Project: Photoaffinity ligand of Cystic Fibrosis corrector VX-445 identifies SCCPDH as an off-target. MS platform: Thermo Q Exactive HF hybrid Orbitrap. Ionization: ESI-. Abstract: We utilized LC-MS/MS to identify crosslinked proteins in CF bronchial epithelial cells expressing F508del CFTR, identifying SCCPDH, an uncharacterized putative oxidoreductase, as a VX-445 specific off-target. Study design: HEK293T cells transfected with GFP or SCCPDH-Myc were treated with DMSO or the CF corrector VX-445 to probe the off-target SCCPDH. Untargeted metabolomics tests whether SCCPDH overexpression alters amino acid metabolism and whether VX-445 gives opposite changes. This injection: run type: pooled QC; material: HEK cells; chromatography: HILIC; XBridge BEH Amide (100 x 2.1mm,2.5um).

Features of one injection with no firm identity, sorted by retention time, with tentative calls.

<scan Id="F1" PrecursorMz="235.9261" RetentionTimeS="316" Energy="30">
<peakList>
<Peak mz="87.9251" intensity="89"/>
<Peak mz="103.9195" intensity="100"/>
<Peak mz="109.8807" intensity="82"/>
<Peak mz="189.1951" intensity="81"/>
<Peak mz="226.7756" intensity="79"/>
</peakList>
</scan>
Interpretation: Likely inorganic or metal-containing ion.

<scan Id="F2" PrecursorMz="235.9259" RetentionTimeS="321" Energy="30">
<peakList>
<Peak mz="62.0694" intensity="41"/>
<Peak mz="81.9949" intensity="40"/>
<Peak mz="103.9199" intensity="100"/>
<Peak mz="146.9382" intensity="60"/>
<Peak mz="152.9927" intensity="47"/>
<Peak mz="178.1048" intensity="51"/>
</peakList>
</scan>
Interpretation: Likely inorganic or metal-containing ion. A better scan would help confirm this.

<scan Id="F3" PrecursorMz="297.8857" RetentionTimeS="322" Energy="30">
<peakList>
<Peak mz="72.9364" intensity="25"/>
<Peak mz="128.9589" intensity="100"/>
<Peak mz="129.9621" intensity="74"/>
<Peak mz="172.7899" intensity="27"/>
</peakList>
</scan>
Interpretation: Likely inorganic or metal-containing ion.

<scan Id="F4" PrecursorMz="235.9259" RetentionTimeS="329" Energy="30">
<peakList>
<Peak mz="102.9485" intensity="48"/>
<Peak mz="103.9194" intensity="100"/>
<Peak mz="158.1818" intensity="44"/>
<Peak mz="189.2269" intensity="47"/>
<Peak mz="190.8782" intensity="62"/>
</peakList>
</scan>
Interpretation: Likely inorganic or metal-containing ion.

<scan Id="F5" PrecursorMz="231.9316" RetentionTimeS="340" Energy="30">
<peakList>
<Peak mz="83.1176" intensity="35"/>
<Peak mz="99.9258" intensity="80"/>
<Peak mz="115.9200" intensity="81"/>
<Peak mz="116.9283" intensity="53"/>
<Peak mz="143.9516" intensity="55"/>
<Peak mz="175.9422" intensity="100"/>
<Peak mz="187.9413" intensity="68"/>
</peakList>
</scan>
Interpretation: Likely inorganic or metal-containing ion.

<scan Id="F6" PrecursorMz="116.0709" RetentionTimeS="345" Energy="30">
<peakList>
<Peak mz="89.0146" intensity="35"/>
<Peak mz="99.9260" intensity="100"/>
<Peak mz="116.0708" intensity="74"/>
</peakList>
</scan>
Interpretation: Ion formula probably C5H10NO2-. Some main peaks are unassigned, so the spectrum may be mixed.

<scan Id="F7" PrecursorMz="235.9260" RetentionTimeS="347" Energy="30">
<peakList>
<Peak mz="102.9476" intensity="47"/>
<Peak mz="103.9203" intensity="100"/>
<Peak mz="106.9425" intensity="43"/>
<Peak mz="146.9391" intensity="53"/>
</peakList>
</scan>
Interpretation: Likely inorganic or metal-containing ion.

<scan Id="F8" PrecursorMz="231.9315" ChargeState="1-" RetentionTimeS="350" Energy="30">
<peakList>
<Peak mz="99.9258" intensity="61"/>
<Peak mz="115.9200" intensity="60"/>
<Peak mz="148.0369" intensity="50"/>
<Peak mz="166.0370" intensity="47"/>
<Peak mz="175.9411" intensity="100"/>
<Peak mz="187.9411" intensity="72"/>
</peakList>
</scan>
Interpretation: Likely inorganic or metal-containing ion.

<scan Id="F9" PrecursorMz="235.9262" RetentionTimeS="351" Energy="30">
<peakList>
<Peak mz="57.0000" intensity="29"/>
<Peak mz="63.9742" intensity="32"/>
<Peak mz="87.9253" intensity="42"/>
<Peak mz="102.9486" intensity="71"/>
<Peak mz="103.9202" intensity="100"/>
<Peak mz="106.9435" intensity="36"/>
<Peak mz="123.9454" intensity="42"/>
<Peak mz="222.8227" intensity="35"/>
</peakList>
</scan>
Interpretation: Likely inorganic or metal-containing ion.

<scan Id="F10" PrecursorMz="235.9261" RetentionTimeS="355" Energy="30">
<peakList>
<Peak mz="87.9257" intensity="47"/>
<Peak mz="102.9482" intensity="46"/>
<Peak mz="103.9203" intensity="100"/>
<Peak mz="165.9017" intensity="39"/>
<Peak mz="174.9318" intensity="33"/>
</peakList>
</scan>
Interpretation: Likely inorganic or metal-containing ion.

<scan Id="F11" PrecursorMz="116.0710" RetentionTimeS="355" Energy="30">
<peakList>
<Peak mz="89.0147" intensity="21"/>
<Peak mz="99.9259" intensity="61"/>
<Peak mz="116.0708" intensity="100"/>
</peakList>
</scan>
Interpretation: Ion formula probably C5H10NO2-.

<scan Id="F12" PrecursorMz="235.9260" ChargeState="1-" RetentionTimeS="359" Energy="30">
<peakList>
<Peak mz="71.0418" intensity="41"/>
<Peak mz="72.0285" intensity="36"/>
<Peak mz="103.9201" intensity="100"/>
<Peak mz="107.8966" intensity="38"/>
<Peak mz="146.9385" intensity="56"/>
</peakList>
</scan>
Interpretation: Likely inorganic or metal-containing ion.

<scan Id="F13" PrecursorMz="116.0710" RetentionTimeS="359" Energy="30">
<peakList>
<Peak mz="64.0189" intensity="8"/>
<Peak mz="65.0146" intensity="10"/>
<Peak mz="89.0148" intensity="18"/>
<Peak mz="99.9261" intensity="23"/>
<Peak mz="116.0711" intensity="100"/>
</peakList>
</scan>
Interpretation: Ion formula probably C5H10NO2-. A better scan would help confirm this.

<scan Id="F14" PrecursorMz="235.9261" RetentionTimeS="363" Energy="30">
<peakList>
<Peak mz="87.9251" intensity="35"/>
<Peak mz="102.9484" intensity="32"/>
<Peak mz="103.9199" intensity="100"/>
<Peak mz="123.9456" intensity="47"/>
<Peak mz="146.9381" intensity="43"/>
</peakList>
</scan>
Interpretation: Likely inorganic or metal-containing ion.

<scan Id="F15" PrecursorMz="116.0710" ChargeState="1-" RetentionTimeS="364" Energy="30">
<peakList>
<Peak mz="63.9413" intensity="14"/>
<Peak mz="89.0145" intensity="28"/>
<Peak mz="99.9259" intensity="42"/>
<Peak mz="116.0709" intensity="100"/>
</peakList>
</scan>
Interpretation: Ion formula probably C5H10NO2-.
